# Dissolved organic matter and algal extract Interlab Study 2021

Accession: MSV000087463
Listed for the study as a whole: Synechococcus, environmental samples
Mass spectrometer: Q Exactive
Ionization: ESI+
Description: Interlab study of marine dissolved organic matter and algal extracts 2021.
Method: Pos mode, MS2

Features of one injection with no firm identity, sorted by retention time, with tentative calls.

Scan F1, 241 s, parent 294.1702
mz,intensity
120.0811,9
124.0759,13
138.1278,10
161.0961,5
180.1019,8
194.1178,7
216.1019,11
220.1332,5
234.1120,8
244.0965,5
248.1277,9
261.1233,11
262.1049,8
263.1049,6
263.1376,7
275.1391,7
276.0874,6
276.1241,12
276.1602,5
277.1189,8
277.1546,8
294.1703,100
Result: Tentative composition C16H24NO4+.

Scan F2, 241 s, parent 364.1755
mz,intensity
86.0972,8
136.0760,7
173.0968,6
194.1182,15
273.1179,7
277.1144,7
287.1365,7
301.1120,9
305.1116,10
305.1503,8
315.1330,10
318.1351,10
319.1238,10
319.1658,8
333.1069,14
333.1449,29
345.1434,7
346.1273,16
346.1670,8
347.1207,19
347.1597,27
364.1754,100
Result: Ion formula C19H26NO6+; adduct and structure open. This scan alone may not settle the call.

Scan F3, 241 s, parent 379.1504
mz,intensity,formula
95.0498,9,C6H7O+
99.0446,9,C5H7O2+
120.0810,19,C8H10N+
124.0760,11,C7H10NO+
173.0963,9,C12H13O+
274.1091,9,C15H16NO4+
301.1149,9,
315.1252,11,
317.1487,9,
319.1247,14,
329.1134,11,C17H17N2O5+ (CH6O2 lost)
333.1405,13,
334.1310,10,
343.1235,9,
344.1146,8,C18H18NO6+ (H2O + NH3 lost)
347.1238,27,C17H19N2O6+ (CH4O lost)
347.1599,8,
361.1370,31,
361.1760,12,
362.1217,15,
362.1616,9,
379.1494,100,C18H23N2O7+ precursor
Result: Tentative composition C18H23N2O7+. This scan alone may not settle the call.
